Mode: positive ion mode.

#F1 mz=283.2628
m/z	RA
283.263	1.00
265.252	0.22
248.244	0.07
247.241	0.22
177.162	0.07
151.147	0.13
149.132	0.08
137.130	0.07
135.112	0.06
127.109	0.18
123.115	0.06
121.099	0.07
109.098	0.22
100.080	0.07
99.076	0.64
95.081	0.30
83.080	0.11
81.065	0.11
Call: Ion formula C18H35O2+; adduct and structure open. It comes off at 4.8 min.

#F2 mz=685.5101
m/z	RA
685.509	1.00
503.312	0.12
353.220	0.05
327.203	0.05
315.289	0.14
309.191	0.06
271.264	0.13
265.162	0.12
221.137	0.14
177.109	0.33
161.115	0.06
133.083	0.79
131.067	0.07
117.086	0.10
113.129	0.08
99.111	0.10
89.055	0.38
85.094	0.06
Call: Best ion formula, uncertain: C35H73O12+. A better scan would help confirm this. Much of the strong signal is not assigned to this ion. It comes off at 4.8 min.

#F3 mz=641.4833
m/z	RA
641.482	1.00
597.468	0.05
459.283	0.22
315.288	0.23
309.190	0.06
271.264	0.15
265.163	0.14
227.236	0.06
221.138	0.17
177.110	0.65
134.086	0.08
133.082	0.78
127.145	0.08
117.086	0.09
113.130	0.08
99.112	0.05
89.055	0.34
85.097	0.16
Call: Best ion formula, uncertain: C33H69O11+. A better scan would help confirm this. It comes off at 4.8 min.

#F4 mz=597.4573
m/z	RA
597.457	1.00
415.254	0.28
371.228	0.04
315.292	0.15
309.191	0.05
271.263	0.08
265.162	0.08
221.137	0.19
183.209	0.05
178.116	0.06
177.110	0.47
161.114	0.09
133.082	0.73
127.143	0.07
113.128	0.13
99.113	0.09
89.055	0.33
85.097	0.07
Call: C31H65O10+; most likely C31H64O10 as [M+H]+. No structure assigned. It comes off at 4.8 min.

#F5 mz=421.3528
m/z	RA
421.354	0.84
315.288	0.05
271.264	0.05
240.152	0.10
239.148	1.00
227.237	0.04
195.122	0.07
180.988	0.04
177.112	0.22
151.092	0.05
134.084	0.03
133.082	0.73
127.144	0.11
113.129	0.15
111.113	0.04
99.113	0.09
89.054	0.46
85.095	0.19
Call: Ion formula C23H49O6+; adduct and structure open. A better scan would help confirm this. It comes off at 4.9 min.

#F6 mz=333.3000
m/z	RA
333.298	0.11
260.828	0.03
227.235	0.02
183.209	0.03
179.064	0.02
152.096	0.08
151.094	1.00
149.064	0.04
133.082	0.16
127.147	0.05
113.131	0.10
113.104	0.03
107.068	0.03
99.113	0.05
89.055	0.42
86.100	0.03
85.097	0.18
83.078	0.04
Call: Best ion formula, uncertain: C19H41O4+. A better scan would help confirm this. Much of the strong signal is not assigned to this ion. It comes off at 4.9 min.

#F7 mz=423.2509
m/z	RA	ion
423.251	0.23	C20H40O7P+ (precursor)
421.353	0.04
368.190	0.03
367.189	0.22	C16H32O7P+ loss of C4H8
349.178	0.10	C16H30O6P+ loss of C4H10O
311.125	0.20	C12H24O7P+
293.115	0.21	C12H22O6P+
255.062	0.06	C8H16O7P+
239.148	0.05
237.051	0.39	C8H14O6P+
198.999	0.21	C4H8O7P+
181.991	0.04
180.988	1.00	C4H6O6P+
162.977	0.11	C4H4O5P+
152.992	0.08
134.981	0.04
133.082	0.04
89.055	0.02
Call: [M+H]+ of C20H39O7P, probably dibutyl 2-dibutoxyphosphorylbutanedioate, CCCCOC(=O)CC(C(=O)OCCCC)P(=O)(OCCCC)OCCCC. Confidence 0.76. It comes off at 4.9 min.
Possible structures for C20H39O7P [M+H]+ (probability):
dibutyl 2-dibutoxyphosphorylbutanedioate, CCCCOC(=O)CC(C(=O)OCCCC)P(=O)(OCCCC)OCCCC (76%)
other (24%)

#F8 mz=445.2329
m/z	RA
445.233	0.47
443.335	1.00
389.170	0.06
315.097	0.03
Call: Best ion formula, uncertain: C20H39NaO7P+. Much of the strong signal is not assigned to this ion. It comes off at 4.9 min.

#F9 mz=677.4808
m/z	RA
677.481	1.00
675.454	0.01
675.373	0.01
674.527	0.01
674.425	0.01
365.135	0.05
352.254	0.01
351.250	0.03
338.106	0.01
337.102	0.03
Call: Best ion formula, uncertain: C34H70NaO11+. This ion alone may not settle the call. It comes off at 5.0 min.

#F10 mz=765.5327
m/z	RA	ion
765.533	1.00	C42H79NaO8P+ (precursor)
763.589	0.01
763.528	0.01
744.562	0.01
707.508	0.01
548.826	0.01
449.322	0.01
435.336	0.01
404.278	0.01
385.168	0.01
369.296	0.01
369.142	0.01
358.658	0.01
315.076	0.01
207.096	0.01	C10H16NaO3+
177.112	0.01
175.047	0.01	C5H13NaO3P+
133.087	0.01
Call: Best ion formula, uncertain: C42H79NaO8P+. This ion alone may not settle the call. Confidence 0.71. It comes off at 5.0 min.

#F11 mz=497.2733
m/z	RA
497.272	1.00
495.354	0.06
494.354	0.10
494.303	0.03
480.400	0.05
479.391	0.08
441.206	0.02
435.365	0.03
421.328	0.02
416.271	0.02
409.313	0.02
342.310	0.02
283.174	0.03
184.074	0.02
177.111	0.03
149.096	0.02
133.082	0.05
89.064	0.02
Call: Ion formula C24H42NaO9+; adduct and structure open. This ion alone may not settle the call. It comes off at 5.0 min.

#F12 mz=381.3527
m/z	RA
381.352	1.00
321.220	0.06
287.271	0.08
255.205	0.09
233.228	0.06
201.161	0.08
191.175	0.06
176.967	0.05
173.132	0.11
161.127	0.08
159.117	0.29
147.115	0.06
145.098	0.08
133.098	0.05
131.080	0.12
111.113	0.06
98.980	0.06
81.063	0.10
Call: Best ion formula, uncertain: C28H45+. A better scan would help confirm this. It comes off at 5.1 min.

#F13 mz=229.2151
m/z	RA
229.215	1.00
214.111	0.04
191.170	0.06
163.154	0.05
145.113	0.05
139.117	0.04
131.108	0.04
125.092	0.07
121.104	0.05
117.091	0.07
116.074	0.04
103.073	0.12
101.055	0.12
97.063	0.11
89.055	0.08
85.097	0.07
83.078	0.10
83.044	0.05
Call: Ion formula C14H29O2+; adduct and structure open. A better scan would help confirm this. It comes off at 5.1 min.

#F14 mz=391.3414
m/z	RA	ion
391.344	0.76	C22H47O5+ (precursor)
378.345	0.10
377.325	0.07	C21H45O5+ loss of CH2
375.297	0.09
372.308	0.07
197.135	0.08
196.123	0.09
195.121	1.00	C8H19O5+
177.170	0.08
148.114	0.07
141.163	0.31	C10H21+
133.085	0.12
127.147	0.10	C9H19+
125.129	0.08
121.010	0.07
113.129	0.08
99.109	0.14
89.055	0.28
Call: Best ion formula, uncertain: C22H47O5+. Confidence 0.57. It comes off at 5.1 min.
Possible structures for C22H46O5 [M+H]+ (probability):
2-[2-[2-(2-tetradecoxyethoxy)ethoxy]ethoxy]ethanol, CCCCCCCCCCCCCCOCCOCCOCCOCCO (38%)
2-[2-[2-(2-tetradecan-6-yloxyethoxy)ethoxy]ethoxy]ethanol, CCCCCCCCC(CCCCC)OCCOCCOCCOCCO (5%)
other (57%)

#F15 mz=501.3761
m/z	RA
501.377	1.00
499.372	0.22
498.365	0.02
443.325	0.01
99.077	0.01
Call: Best ion formula, uncertain: C26H54NaO7+. This ion alone may not settle the call. It comes off at 5.1 min.

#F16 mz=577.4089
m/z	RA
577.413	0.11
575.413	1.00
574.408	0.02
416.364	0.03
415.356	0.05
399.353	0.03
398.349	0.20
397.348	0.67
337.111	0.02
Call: Best ion formula, uncertain: C34H57O7+. A better scan would help confirm this. Much of the strong signal is not assigned to this ion. It comes off at 5.1 min.

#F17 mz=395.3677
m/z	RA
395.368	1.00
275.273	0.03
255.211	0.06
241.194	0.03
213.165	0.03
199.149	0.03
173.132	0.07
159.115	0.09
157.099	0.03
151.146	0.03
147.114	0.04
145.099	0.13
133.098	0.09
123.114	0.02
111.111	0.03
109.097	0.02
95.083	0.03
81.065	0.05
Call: Best ion formula, uncertain: C29H47+. A better scan would help confirm this. It comes off at 5.2 min.

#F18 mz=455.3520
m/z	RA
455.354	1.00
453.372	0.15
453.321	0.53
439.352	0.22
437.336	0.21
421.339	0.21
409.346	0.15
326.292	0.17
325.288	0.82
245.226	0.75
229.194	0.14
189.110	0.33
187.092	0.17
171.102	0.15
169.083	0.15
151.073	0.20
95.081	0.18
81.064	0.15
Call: Ion formula C30H47O3+; adduct and structure open. It comes off at 5.2 min.

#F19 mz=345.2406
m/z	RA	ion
345.241	1.00	C20H34NaO3+ (precursor)
343.147	0.01
311.280	0.01
302.211	0.02
263.147	0.02
263.060	0.02
237.163	0.02
163.073	0.16
156.137	0.01
130.049	0.01
125.100	0.02
106.036	0.01
105.031	0.03	C5H6NaO+
101.054	0.01
Call: C20H34NaO3+; most likely C20H34O3 as [M+Na]+. No structure assigned. This ion alone may not settle the call. Confidence 0.70. It comes off at 5.2 min.

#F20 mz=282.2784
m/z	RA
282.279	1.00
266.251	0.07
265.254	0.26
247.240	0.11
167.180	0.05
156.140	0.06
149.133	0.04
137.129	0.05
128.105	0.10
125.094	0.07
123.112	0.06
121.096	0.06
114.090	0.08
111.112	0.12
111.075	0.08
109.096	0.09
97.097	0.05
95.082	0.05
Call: Likely the lipid FA 18:1 amide (C18H35NO, [M+H]+). It comes off at 5.2 min.

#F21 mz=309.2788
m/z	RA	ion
309.280	0.28	C20H37O2+ (precursor)
264.236	0.20
263.237	1.00	C18H31O+ loss of C2H6O
245.227	0.89	C18H29+ loss of C2H8O2
179.175	0.11
163.146	0.12	C12H19+
161.130	0.20
151.111	0.11	C10H15O+
149.129	0.15
141.123	0.11
137.094	0.20	C9H13O+
133.097	0.13
123.112	0.12
109.098	0.21
107.079	0.12
97.095	0.18
95.080	0.16
83.081	0.17
Call: A weak lead: FA 18:2 ethyl ester, C20H36O2, [M+H]+. A better scan would help confirm this. Confidence 0.69. It comes off at 5.2 min.

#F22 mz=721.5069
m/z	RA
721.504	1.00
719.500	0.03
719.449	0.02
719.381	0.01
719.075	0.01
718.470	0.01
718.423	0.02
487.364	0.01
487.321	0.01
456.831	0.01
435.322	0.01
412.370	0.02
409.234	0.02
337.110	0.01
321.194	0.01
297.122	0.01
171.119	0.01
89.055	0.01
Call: Best ion formula, uncertain: C36H74NaO12+. This ion alone may not settle the call. It comes off at 5.2 min.

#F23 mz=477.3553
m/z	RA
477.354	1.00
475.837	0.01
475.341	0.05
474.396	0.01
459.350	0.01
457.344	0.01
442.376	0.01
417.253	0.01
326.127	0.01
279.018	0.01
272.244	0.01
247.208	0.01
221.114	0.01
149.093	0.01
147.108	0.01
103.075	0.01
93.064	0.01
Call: Best ion formula, uncertain: C27H50NaO5+. This ion alone may not settle the call. It comes off at 5.3 min.

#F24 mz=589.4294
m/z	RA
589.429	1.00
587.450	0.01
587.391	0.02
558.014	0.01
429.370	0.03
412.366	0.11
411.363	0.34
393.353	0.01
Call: Ion formula C30H62NaO9+; adduct and structure open. This ion alone may not settle the call. It comes off at 5.3 min.

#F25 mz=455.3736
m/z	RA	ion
453.331	0.13
453.300	0.09
439.356	0.06
420.359	0.14
419.353	1.00	C27H47O3+ loss of 2 H2O
402.343	0.06
401.340	0.22	C27H45O2+ loss of 3 H2O
249.258	0.12	C18H33+
189.107	0.17
187.147	0.05	C14H19+
173.116	0.06	C9H17O3+
171.098	0.09
155.104	0.07
125.092	0.14
123.113	0.09
109.098	0.08
97.095	0.07
95.080	0.05
Call: Best ion formula, uncertain: C27H51O5+. Confidence 0.51. It comes off at 5.3 min.

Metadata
Organism or sample type: Homo sapiens
Mass spectrometer: maXis
This injection: clinical group: healthy; material: skin
Dataset: DrugMetabolism
